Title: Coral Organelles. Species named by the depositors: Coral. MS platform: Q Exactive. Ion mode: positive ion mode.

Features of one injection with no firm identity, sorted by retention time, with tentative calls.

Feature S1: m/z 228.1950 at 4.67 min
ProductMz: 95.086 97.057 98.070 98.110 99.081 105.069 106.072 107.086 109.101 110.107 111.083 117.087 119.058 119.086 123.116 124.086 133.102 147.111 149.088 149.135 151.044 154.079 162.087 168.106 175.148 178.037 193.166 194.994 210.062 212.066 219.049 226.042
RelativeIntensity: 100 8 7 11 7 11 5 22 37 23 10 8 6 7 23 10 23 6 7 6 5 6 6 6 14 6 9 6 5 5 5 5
Composition C13H26NO2+; not identified further. This scan alone may not settle the call. Estimated probability 0.93.
Assigned peaks: 95.086: C7H11+; 99.081: C6H11O+; 105.069: C8H9+; 107.086: C8H11+; 109.101: C8H13+; 119.086: C9H11+; 123.116: C9H15+; 133.102: C10H13+; 175.148: C13H19+

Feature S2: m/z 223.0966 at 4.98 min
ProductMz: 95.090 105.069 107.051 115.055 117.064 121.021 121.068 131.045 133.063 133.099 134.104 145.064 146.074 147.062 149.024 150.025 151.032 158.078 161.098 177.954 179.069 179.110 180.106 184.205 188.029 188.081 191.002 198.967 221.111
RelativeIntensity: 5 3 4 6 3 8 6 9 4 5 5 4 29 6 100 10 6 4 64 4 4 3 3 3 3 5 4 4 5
C12H15O4+; most likely C12H14O4 as [M+H]+. No structure assigned. Estimated probability 0.90.
Assigned peaks: 115.055: C9H7+; 146.074: C10H10O+•; 149.024: C8H5O3+
Possible structures for C12H14O4 [M+H]+ (probability): Monobutyl phthalate, CCCCOC(=O)c1ccccc1C(=O)O 0.11; Diethyl phthalate, CCOC(=O)c1ccccc1C(=O)OCC 0.07; none of these 0.82

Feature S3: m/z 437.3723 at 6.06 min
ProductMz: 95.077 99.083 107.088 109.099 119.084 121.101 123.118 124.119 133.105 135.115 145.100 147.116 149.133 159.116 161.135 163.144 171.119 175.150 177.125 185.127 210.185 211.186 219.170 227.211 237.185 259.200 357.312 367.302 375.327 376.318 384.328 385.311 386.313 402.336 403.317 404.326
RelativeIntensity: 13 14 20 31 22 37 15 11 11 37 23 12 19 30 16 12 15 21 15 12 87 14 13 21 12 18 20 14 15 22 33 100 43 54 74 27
Neutral losses: H2O + NH3 to 402.336. By mass alone: 163.144 C7H19N2O2+, 121.101 C9H13+.

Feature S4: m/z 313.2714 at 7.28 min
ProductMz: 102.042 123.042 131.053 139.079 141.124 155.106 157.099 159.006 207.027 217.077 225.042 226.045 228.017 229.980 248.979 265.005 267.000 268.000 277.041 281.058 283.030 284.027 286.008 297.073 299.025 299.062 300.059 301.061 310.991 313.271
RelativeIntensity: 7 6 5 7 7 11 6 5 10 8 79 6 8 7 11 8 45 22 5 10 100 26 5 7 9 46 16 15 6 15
Likely siloxane background ion. Estimated probability 0.95.

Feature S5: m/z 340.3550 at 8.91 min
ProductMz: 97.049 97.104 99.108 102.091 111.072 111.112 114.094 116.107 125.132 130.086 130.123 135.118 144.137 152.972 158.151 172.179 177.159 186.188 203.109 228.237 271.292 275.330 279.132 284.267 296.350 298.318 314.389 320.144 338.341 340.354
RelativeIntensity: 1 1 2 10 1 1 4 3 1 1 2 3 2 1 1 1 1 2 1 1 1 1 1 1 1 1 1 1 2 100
By mass alone: 125.132 C9H17+, 102.091 C5H12NO+.

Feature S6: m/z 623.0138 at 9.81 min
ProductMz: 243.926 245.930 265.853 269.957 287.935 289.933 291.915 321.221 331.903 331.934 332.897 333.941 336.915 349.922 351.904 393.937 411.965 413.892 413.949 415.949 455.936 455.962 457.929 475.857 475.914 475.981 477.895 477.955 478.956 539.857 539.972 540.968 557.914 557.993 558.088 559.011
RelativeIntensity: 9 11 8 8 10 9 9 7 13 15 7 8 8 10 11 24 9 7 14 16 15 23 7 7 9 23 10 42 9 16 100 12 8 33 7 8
Likely inorganic or metal-containing ion. Estimated probability 0.65.

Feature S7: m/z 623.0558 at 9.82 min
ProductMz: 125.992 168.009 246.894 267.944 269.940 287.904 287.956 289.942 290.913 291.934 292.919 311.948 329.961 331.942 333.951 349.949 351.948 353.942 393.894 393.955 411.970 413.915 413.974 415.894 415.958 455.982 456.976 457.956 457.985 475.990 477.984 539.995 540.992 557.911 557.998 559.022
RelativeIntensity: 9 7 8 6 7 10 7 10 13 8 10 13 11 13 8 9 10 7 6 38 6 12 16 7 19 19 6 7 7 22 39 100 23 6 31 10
Likely inorganic or metal-containing ion. Estimated probability 0.65.
